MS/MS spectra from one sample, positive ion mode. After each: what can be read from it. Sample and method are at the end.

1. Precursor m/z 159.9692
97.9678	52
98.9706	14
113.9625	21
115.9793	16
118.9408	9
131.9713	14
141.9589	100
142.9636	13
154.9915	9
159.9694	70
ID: Likely inorganic or metal-containing ion. RT 4.9 min.

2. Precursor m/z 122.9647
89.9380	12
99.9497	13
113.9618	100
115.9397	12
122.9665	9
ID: Likely inorganic or metal-containing ion. RT 4.9 min.

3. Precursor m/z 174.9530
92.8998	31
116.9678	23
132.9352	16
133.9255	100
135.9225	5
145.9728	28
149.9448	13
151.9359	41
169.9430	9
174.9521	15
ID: Likely inorganic or metal-containing ion. RT 4.9 min.

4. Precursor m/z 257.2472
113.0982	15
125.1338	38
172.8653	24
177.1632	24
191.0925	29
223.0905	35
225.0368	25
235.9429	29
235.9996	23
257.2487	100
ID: Ion formula probably C16H33O2+. Much of the strong signal is not assigned to this ion. RT 5.0 min.

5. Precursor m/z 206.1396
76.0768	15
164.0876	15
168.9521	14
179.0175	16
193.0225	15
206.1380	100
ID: Ion formula C9H20NO4+; adduct and structure open. This scan alone may not settle the call. RT 5.1 min.

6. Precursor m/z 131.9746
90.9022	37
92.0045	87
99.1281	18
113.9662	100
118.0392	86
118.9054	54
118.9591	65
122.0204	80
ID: Likely inorganic or metal-containing ion. This scan alone may not settle the call. RT 5.2 min.

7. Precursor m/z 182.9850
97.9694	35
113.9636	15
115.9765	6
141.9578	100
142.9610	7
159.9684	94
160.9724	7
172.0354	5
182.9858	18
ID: Likely inorganic or metal-containing ion. RT 5.3 min.

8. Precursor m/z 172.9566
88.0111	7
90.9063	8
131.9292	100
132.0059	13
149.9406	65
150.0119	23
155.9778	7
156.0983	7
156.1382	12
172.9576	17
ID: Likely inorganic or metal-containing ion. RT 5.4 min.

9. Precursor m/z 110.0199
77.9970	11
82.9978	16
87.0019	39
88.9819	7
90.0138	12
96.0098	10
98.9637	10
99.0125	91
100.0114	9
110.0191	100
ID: Likely magnesium adduct ion: MgC2H7O2Na+. This scan alone may not settle the call. RT 5.4 min.

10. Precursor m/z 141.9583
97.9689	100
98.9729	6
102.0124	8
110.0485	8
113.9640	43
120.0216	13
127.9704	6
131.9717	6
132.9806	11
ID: Neutral losses: CO to 113.9640, CO2 to 97.9689. RT 5.5 min.

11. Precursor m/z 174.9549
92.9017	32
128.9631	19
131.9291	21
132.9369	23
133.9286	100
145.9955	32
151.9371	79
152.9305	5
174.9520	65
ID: Likely inorganic or metal-containing ion. RT 5.5 min.

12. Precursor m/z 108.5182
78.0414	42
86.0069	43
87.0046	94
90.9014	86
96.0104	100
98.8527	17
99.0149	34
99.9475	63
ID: Likely inorganic or metal-containing ion. This scan alone may not settle the call. RT 5.8 min.

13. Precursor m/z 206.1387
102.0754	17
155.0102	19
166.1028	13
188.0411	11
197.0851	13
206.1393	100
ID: Ion formula probably C9H20NO4+. This scan alone may not settle the call. RT 5.8 min.

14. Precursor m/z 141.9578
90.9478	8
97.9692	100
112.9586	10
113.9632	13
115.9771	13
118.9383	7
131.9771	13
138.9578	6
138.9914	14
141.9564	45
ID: Likely inorganic or metal-containing ion. RT 6.0 min.

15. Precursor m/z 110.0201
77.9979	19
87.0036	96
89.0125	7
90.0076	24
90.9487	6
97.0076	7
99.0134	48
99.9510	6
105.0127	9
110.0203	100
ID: Likely magnesium adduct ion: MgC2H7O2Na+. This scan alone may not settle the call. RT 6.0 min.

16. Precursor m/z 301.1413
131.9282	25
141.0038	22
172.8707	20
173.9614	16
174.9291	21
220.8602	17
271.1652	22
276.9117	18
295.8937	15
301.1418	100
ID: Ion formula C16H22NaO4+; adduct and structure open. Another ion of the same compound would help confirm this. Much of the strong signal is not assigned to this ion. RT 6.1 min.

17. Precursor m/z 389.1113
149.0443	40
177.0876	49
207.0359	77
223.0646	100	C11H10FNO3+•
224.0600	45	C10H9FN2O3+•
226.0508	46	C13H8NO3+
281.0558	35	C18H8F3+
297.0827	33
316.9206	42
349.0562	44
ID: Ion formula probably C20H16F3N2O3+. This scan alone may not settle the call. RT 6.2 min.

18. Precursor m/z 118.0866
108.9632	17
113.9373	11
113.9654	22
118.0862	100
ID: Ion formula probably C5H12NO2+. RT 6.3 min.

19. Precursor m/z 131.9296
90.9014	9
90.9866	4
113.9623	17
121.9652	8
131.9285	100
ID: Likely inorganic or metal-containing ion. RT 6.4 min.

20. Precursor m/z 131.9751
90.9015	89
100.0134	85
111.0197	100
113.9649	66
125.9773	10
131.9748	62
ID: Likely inorganic or metal-containing ion. This scan alone may not settle the call. RT 6.4 min.

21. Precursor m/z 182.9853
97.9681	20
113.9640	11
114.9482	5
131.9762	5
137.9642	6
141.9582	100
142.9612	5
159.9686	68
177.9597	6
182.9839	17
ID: Likely inorganic or metal-containing ion. RT 6.5 min.

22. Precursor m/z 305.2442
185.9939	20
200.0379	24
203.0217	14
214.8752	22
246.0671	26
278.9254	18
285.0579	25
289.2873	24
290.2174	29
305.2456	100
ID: Ion formula C18H34NaO2+; adduct and structure open. Another ion of the same compound would help confirm this. Much of the strong signal is not assigned to this ion. RT 6.5 min.

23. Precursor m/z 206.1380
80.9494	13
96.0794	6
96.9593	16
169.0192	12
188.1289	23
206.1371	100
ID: Ion formula C9H20NO4+; adduct and structure open. This scan alone may not settle the call. RT 6.7 min.

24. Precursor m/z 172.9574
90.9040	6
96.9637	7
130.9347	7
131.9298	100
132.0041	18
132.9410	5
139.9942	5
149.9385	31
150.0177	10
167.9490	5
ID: Likely inorganic or metal-containing ion. RT 6.7 min.

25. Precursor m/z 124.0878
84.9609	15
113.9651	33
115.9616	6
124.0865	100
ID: Ion formula probably C6H10N3+. This scan alone may not settle the call. RT 6.7 min.

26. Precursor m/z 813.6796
184.0721	100	C5H15NO4P+
185.0759	12
813.6851	14	precursor
ID: Tentatively the lipid SM 42:2;O2 (C47H93N2O6P, [M+H]+). This scan alone may not settle the call. RT 6.7 min.

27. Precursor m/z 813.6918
184.0732	100	C5H15NO4P+
185.0741	7
813.6827	50	precursor
ID: Tentatively the lipid SM 42:2;O2 (C47H93N2O6P, [M+H]+). This scan alone may not settle the call. RT 6.8 min.

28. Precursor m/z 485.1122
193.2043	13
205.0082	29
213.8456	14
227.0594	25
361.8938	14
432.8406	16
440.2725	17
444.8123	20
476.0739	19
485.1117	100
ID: Ion formula probably C23H21F3N2NaO3S+. Another ion of the same compound would help confirm this. RT 6.9 min.

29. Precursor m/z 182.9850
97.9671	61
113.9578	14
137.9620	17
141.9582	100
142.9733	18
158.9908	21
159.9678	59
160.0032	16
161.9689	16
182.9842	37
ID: Likely iron adduct ion: FeC5H7N2O2+. RT 7.1 min.

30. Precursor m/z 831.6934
98.9821	6
184.0718	100	C9H12O4+•
536.3764	8
609.8053	8
698.7559	8
748.6341	9	C46H87NO4P+ (CH9NO3 lost)
828.6912	12
829.1172	7
829.6749	17
831.6890	52	precursor
ID: Tentatively the lipid SM 42:0;O4 (C47H97N2O8P, [M+H-H2O]+). RT 7.1 min.

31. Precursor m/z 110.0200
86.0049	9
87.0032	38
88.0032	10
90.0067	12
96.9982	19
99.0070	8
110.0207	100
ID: Likely magnesium adduct ion: MgC2H7O2Na+. This scan alone may not settle the call. RT 7.1 min.

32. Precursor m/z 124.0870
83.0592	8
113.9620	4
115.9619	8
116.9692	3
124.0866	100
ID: Ion formula probably C6H10N3+. RT 7.3 min.

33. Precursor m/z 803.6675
166.0606	6
184.0722	100	C5H15NO4P+
185.0747	7
435.2893	5
480.7747	5
668.5800	6
769.6651	5
801.6577	14
801.6971	10
803.6689	19	precursor
ID: Tentatively the lipid SM 40:1;O3 (C45H91N2O7P, [M+H]+). This scan alone may not settle the call. RT 7.3 min.

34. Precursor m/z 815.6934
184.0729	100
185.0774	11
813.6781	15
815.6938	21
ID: Likely the lipid SM 42:2;O2 (C47H93N2O6P, [M+H]+). What was isolated is the M+2 isotope of that ion. RT 7.3 min.

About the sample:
Acquired on: maXis
Method: C18 reverse phase, ESI positive, maXis
Run type: blank
Data set: Children Saliva
Keywords: Saliva Childhood Caries Health
Repository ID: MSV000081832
